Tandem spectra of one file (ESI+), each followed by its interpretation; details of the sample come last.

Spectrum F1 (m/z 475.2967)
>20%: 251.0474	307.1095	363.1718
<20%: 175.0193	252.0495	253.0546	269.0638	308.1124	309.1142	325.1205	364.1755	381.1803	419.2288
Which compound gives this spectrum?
Likely formula C28H43O4P ([M+H]+, ion C28H44O4P+). Confidence 0.90. Retention time: 7.0 min.
Structure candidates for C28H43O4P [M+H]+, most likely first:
  0.30 bis(2,4-ditert-butylphenyl) hydrogen phosphate, CC(C)(C)c1ccc(OP(=O)(O)Oc2ccc(C(C)(C)C)cc2C(C)(C)C)c(C(C)(C)C)c1
  0.07 bis(2,6-ditert-butylphenyl) hydrogen phosphate, CC(C)(C)c1cccc(C(C)(C)C)c1OP(=O)(O)Oc1c(C(C)(C)C)cccc1C(C)(C)C
  0.04 CC(C)(C)CC(C)(C)c1ccc(OP(=O)(O)Oc2ccc(C(C)(C)CC(C)(C)C)cc2)cc1
  0.03 bis(3,5-ditert-butylphenyl) hydrogen phosphate, CC(C)(C)c1cc(OP(=O)(O)Oc2cc(C(C)(C)C)cc(C(C)(C)C)c2)cc(C(C)(C)C)c1
  0.56 other
Annotated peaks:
  m/z 251.0474 C12H12O4P+
  m/z 307.1095 C16H20O4P+
  m/z 363.1718 C20H28O4P+

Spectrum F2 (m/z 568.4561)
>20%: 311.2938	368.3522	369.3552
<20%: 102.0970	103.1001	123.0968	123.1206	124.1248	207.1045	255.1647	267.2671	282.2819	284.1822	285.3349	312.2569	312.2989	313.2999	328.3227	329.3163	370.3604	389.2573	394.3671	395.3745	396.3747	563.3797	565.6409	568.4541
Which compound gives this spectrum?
Likely formula C33H61NO6 ([M+H]+, ion C33H62NO6+). This scan alone may not settle the call. Confidence 0.82. Retention time: 7.5 min.
Structure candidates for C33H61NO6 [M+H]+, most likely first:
  0.18 CCCCCCCCCCCCCCCCCC(=O)OCCN1C(C)(C)CC(OC(=O)CCC(=O)O)CC1(C)C (in silico)
  0.82 other
Annotated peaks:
  m/z 368.3522 C23H46NO2+
  m/z 568.4541 C33H62NO6+ (precursor)

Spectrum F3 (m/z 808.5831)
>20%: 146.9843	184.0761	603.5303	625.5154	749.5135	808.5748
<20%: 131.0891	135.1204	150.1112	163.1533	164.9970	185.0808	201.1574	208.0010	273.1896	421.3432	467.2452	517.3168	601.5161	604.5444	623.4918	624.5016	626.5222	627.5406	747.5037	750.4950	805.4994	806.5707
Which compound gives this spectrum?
Likely the lipid PC 38:5 (C46H82NO8P, [M+H]+). Confidence 0.75. Retention time: 7.6 min.
Annotated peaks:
  m/z 146.9843 C4H4O4P+
  m/z 184.0761 C12H10NO+
  m/z 208.0010 C5H7NO6P+
  m/z 749.5135 C43H74O8P+

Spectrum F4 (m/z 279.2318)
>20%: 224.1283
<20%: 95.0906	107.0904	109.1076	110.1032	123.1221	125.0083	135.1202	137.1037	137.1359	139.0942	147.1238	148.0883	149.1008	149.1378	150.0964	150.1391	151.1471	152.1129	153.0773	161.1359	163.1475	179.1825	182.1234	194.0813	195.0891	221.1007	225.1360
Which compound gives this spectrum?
Best ion formula, uncertain: C18H31O2+. Much of the strong signal is not assigned to this ion. Retention time: 6.0 min.

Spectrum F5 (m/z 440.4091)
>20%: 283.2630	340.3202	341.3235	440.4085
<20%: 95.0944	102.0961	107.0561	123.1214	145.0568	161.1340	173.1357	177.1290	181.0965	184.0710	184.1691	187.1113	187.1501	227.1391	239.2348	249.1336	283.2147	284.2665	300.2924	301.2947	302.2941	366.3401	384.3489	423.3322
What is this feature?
Best ion formula, uncertain: C27H54NO3+. This scan alone may not settle the call. Retention time: 6.8 min.

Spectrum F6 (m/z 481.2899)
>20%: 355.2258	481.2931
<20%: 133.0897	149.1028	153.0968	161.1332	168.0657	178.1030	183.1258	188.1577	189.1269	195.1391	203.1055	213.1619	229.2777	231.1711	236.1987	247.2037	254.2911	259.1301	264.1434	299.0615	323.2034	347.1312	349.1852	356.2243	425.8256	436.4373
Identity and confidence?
Likely formula C28H42O5 ([M+Na]+, ion C28H42NaO5+). This scan alone may not settle the call. Confidence 0.74. Retention time: 7.3 min.
Structure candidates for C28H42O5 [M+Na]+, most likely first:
  0.29 Chaxine B, CC(C)C(C)C=CC(C)C1CCC2C(=CC(=O)OC3(C)CCC(O)CC3=O)C(=O)CCC21C
  0.71 other
Annotated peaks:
  m/z 161.1332 C12H17+
  m/z 189.1269 C11H18NaO+
  m/z 195.1391 C12H19O2+
  m/z 203.1055 C11H16NaO2+
  m/z 247.2037 C15H28NaO+
  m/z 259.1301 C14H20NaO3+
  m/z 323.2034 C22H27O2+
  m/z 355.2258 C21H32NaO3+
  m/z 481.2931 C28H42NaO5+ (precursor)

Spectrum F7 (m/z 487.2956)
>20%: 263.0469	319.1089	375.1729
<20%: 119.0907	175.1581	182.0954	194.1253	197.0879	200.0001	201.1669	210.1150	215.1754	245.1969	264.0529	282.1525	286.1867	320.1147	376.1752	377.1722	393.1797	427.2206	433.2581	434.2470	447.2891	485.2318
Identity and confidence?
[M+H]+ of C29H43O4P; best candidate, uncertain: CC(C)(C)c1cc2c(c(C(C)(C)C)c1)OP(=O)(O)Oc1c(cc(C(C)(C)C)cc1C(C)(C)C)C2. Confidence 0.56. Retention time: 6.8 min.
Structure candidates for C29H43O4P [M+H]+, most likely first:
  0.56 CC(C)(C)c1cc2c(c(C(C)(C)C)c1)OP(=O)(O)Oc1c(cc(C(C)(C)C)cc1C(C)(C)C)C2
  0.44 other
Annotated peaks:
  m/z 263.0469 C13H12O4P+
  m/z 319.1089 C17H20O4P+
  m/z 375.1729 C21H28O4P+

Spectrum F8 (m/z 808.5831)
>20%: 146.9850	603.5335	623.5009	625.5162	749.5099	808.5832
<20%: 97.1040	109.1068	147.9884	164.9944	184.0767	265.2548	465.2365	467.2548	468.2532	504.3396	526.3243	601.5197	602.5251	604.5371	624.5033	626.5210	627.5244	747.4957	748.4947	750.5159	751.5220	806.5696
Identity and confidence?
Best ion formula, uncertain: C44H84NNaO8P+. Confidence 0.52. Retention time: 7.7 min.
Annotated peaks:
  m/z 146.9850 C4H4O4P+
  m/z 184.0767 C12H10NO+
  m/z 467.2548 C23H41NaO6P+
  m/z 749.5099 C41H75NaO8P+
  m/z 808.5832 C44H84NNaO8P+ (precursor)

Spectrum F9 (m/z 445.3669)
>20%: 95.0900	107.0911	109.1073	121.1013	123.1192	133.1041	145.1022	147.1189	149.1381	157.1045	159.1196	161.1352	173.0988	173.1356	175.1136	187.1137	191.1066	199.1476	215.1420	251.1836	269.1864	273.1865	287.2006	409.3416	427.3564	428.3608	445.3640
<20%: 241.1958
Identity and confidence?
Ranked ion formulas (unconfirmed): C29H49O3+ 0.85. Under C29H49O3+: fragment formulas: 427.3564 C29H47O2+, 287.2006 C19H27O2+, 273.1865 C18H25O2+, 241.1958 C18H25+, 191.1066 C12H15O2+, 187.1137 C13H15O+, 175.1136 C12H15O+, 145.1022 C11H13+, 121.1013 C9H13+. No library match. Retention time: 6.6 min.

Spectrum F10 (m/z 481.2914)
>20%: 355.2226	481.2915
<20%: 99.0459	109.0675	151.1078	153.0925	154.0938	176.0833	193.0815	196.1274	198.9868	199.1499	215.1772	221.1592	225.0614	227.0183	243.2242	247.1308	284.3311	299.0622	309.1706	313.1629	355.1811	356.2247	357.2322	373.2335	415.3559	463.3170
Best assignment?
Best ion formula, uncertain: C28H42NaO5+. This scan alone may not settle the call. Retention time: 7.3 min.

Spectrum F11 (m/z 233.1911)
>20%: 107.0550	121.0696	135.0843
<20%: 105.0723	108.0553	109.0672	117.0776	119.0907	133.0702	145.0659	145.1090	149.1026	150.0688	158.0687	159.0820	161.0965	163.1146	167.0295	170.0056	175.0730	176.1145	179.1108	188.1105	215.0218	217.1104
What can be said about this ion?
Best ion formula, uncertain: C16H25O+. This scan alone may not settle the call. Much of the strong signal is not assigned to this ion. Retention time: 6.3 min.

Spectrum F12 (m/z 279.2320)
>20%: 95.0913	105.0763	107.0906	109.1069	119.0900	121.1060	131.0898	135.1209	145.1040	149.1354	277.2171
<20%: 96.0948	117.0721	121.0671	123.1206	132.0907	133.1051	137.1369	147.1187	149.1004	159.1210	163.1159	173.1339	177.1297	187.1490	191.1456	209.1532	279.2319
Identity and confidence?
Best ion formula, uncertain: C18H31O2+. This scan alone may not settle the call. Much of the strong signal is not assigned to this ion. Retention time: 6.2 min.

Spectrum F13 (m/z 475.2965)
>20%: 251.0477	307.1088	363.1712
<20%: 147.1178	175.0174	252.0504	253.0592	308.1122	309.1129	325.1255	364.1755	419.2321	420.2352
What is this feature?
Ion formula C28H44O4P+; adduct and structure open. This scan alone may not settle the call. Retention time: 7.0 min.

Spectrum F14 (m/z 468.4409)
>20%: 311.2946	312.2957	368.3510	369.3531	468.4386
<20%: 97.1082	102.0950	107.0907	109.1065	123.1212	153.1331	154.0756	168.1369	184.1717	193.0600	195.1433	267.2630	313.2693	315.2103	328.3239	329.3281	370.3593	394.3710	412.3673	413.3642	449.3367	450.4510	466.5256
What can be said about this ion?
Ion formula C29H58NO3+; adduct and structure open. This scan alone may not settle the call. Retention time: 7.4 min.

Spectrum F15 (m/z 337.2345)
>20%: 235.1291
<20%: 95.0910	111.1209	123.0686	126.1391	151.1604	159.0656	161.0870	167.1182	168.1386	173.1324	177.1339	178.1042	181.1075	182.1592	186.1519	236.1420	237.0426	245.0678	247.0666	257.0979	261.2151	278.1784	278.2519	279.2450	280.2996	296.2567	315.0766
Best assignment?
Best ion formula, uncertain: C18H34NaO4+. This scan alone may not settle the call. Retention time: 6.4 min.

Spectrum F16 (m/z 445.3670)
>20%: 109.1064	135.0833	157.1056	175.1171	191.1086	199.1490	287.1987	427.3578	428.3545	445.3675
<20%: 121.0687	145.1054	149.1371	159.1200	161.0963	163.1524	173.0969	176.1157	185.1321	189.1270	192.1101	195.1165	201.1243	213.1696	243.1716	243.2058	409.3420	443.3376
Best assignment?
Ion formula C29H49O3+; adduct and structure open. Much of the strong signal is not assigned to this ion. Retention time: 6.7 min.

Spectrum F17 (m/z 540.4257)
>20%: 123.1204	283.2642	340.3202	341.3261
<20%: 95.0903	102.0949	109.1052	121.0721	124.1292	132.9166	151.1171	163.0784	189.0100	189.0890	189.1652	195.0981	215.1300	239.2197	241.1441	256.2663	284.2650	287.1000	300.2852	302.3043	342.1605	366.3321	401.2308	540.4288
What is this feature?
Best ion formula, uncertain: C31H58NO6+. This scan alone may not settle the call. Retention time: 6.9 min.

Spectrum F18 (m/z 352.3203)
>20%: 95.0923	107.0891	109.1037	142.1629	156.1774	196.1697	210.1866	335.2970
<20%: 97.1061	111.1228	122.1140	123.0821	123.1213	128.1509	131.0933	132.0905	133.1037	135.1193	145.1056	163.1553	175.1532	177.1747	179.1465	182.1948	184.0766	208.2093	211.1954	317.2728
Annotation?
Ion formula C22H42NO2+; adduct and structure open. Much of the strong signal is not assigned to this ion. Retention time: 7.0 min.

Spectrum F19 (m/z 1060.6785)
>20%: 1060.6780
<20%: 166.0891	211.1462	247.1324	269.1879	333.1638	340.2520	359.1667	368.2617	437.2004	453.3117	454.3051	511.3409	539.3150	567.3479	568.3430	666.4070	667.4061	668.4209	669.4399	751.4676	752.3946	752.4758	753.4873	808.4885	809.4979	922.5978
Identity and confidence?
Likely formula C50H91N11O12 ([M+Na]+, ion C50H91N11NaO12+). This ion alone may not settle the call. Confidence 0.88. Retention time: 6.2 min.

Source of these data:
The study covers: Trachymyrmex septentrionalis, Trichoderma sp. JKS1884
MS platform: maXis
Time: day 4
Extract: dichloromethane:methanol 2:1
Material: fungus garden
Treatment: PBS control
Project: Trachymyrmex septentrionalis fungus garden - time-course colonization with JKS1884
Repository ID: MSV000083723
